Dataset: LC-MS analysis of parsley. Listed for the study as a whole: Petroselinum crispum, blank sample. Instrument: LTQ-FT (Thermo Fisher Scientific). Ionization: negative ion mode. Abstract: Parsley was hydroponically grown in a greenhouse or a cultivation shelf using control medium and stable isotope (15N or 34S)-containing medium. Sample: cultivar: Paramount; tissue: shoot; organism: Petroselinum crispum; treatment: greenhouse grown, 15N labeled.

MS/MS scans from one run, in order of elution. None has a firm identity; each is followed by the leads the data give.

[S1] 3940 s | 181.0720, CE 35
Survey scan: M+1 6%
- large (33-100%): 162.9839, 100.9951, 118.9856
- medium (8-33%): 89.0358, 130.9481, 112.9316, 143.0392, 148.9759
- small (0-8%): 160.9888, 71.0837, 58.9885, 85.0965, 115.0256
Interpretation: Ion formula probably C6H13O6-. This scan alone may not settle the call. Some main peaks are unassigned, so the spectrum may be mixed.

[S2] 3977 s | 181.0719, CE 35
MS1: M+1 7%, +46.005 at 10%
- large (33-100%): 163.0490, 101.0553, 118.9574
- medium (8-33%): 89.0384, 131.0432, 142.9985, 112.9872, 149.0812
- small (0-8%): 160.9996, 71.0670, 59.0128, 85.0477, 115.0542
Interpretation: Ion formula probably C6H13O6-. This scan alone may not settle the call. Some main peaks are unassigned, so the spectrum may be mixed.

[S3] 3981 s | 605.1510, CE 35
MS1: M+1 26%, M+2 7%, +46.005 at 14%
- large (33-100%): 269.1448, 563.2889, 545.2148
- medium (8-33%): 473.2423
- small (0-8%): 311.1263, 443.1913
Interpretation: Ion formula probably C28H29O15-. This scan alone may not settle the call. Some main peaks are unassigned, so the spectrum may be mixed.

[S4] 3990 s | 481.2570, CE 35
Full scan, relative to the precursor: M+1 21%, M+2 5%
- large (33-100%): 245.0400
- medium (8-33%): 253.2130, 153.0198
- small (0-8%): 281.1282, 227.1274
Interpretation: Ion formula probably C22H42O9P-.

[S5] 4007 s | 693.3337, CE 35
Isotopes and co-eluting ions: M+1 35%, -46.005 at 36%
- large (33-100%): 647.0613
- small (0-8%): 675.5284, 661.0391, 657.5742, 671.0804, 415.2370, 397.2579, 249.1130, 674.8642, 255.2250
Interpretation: Ion formula probably C32H53O16-. This scan alone may not settle the call. Some main peaks are unassigned, so the spectrum may be mixed.

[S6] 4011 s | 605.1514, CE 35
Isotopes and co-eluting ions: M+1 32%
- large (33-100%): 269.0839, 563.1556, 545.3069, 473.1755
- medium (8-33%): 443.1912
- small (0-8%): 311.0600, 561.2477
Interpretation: Ion formula probably C28H29O15-. This scan alone may not settle the call. Some main peaks are unassigned, so the spectrum may be mixed.

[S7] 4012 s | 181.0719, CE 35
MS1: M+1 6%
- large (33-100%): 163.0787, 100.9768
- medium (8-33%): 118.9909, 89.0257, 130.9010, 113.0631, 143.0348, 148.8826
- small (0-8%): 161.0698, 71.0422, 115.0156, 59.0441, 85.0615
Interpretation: Ion formula probably C6H13O6-. Some main peaks are unassigned, so the spectrum may be mixed.

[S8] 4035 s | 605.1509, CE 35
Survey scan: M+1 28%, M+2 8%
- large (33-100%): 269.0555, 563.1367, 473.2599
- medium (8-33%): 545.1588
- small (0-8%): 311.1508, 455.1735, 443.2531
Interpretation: Composition C28H29O15-; not identified further. This scan alone may not settle the call. Some main peaks are unassigned, so the spectrum may be mixed.

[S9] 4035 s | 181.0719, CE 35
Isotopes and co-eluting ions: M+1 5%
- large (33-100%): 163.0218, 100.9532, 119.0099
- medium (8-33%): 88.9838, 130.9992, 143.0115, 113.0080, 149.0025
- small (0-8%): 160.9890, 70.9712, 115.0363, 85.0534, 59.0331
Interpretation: Ion formula probably C6H13O6-. Some main peaks are unassigned, so the spectrum may be mixed.

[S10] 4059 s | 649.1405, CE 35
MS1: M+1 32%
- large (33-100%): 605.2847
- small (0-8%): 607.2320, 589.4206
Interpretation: Ion formula probably C29H29O17-. This scan alone may not settle the call. Some main peaks are unassigned, so the spectrum may be mixed.

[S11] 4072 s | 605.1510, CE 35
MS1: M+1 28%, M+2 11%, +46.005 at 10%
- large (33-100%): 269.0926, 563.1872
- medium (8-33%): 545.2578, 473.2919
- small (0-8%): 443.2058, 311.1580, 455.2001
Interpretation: Ion formula probably C28H29O15-. This scan alone may not settle the call. Some main peaks are unassigned, so the spectrum may be mixed.

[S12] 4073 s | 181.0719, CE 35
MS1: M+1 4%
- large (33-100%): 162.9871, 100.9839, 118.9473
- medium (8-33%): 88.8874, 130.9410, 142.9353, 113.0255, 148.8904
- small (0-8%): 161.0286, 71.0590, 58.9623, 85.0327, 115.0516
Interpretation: Ion formula probably C6H13O6-. Some main peaks are unassigned, so the spectrum may be mixed.

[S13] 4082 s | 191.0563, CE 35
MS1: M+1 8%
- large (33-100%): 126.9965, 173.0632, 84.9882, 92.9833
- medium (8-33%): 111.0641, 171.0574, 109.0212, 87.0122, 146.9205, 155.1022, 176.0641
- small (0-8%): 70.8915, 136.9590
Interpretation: Ion formula probably C7H11O6-. This scan alone may not settle the call. Some main peaks are unassigned, so the spectrum may be mixed.

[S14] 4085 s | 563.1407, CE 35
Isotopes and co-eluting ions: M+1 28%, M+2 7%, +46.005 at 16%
- large (33-100%): 269.1182 [C17H17O3-]
- medium (8-33%): 431.2256
- small (0-8%): 311.0565 [C17H11O6-], 443.1613
Interpretation: C26H27O14-; most likely C26H28O14 as [M-H]-. No structure assigned. This scan alone may not settle the call.
Structure candidates for C26H28O14 [M-H]-, most likely first: 30% Apiin, O=c1cc(-c2ccc(O)cc2)oc2cc(OC3OC(CO)C(O)C(O)C3OC3OCC(O)(CO)C3O)cc(O)c12 | 6% O=c1cc(-c2ccc(O)cc2)oc2cc(OC3OC(CO)C(OC4OCC(O)(CO)C4O)C(O)C3O)cc(O)c12 | 4% O=c1cc(-c2ccc(OC3OC(CO)C(OC4OC(CO)C(O)C4O)C(O)C3O)cc2)oc2cc(O)cc(O)c12 | 4% lucidin 3-O-beta-primveroside, O=C1c2ccccc2C(=O)c2c1cc(OC1OC(COC3OCC(O)C(O)C3O)C(O)C(O)C1O)c(CO)c2O | 3% O=c1cc(-c2ccc(O)cc2)oc2cc(OC3OC(CO)C(O)C(O)C3OC3OCC(O)C(O)C3O)cc(O)c12 | 53% something else

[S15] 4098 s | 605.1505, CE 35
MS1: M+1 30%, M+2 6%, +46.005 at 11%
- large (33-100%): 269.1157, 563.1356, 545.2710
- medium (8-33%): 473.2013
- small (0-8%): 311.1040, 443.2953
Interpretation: Ion formula probably C28H29O15-. This scan alone may not settle the call.

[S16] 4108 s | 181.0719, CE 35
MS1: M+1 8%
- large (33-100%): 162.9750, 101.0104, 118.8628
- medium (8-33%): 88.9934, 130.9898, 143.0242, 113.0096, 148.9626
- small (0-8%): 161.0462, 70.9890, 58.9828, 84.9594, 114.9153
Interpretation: Ion formula probably C6H13O6-. Some main peaks are unassigned, so the spectrum may be mixed.

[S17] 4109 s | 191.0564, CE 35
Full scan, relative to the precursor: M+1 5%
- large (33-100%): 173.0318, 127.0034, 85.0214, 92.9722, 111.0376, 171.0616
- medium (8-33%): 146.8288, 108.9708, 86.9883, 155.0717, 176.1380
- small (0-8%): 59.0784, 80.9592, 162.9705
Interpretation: Ion formula probably C7H11O6-. Some main peaks are unassigned, so the spectrum may be mixed.

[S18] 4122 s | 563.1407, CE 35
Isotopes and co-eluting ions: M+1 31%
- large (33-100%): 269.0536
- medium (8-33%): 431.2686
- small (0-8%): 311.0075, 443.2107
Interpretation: Composition C26H27O14-; not identified further. This scan alone may not settle the call.

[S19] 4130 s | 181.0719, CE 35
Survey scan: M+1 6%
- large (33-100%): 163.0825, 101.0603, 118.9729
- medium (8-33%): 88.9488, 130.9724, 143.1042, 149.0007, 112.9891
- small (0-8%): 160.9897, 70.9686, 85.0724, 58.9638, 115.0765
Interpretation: Ion formula probably C6H13O6-. Some main peaks are unassigned, so the spectrum may be mixed.

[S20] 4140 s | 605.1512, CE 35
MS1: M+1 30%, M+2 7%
- large (33-100%): 269.0884 [C9H17O9-], 563.1946, 545.1627
- medium (8-33%): 473.1304 [C20H25O13-]
- small (0-8%): 443.1584, 311.1254
Interpretation: Ion formula probably C28H29O15-. This scan alone may not settle the call.

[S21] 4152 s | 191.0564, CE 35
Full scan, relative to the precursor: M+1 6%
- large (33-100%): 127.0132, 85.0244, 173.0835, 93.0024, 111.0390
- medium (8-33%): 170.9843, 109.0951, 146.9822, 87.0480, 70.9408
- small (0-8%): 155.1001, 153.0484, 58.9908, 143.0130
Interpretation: Ion formula probably C7H11O6-. This scan alone may not settle the call. Some main peaks are unassigned, so the spectrum may be mixed.

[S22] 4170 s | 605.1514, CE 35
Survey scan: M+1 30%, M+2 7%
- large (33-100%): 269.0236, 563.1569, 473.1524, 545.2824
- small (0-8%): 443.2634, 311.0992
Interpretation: Ion formula probably C28H29O15-. This scan alone may not settle the call. Some main peaks are unassigned, so the spectrum may be mixed.

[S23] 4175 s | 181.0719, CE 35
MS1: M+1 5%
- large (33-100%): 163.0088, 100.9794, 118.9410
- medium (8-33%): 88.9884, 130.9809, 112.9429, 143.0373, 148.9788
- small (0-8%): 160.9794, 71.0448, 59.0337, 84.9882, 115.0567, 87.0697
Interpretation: Ion formula probably C6H13O6-. Some main peaks are unassigned, so the spectrum may be mixed.

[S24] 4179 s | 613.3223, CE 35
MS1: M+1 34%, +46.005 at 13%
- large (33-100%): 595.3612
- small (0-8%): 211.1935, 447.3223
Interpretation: Ion formula probably C31H49O12-. This scan alone may not settle the call. Some main peaks are unassigned, so the spectrum may be mixed.

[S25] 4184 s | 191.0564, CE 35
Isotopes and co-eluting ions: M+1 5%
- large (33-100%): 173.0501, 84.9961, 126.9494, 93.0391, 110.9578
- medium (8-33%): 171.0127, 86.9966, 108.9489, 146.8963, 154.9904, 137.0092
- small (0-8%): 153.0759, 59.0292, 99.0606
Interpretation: Ion formula probably C7H11O6-. This scan alone may not settle the call. Some main peaks are unassigned, so the spectrum may be mixed.

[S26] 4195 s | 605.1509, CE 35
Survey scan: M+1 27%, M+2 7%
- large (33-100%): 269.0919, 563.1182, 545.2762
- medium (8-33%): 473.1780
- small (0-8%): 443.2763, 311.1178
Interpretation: Ion formula probably C28H29O15-. This scan alone may not settle the call. Some main peaks are unassigned, so the spectrum may be mixed.

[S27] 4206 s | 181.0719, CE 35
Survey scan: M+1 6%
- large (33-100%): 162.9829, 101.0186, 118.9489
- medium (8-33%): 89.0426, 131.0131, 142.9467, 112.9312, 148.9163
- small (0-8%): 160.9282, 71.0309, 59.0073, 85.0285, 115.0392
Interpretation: Ion formula probably C6H13O6-. Some main peaks are unassigned, so the spectrum may be mixed.

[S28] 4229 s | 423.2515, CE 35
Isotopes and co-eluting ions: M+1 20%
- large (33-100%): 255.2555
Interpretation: Ion formula probably C20H40O7P-. This scan alone may not settle the call.

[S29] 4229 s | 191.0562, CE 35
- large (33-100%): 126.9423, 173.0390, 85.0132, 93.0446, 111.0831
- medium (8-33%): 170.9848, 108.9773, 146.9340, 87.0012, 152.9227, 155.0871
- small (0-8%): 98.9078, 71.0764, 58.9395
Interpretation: Ion formula probably C7H11O6-. This scan alone may not settle the call. Some main peaks are unassigned, so the spectrum may be mixed.
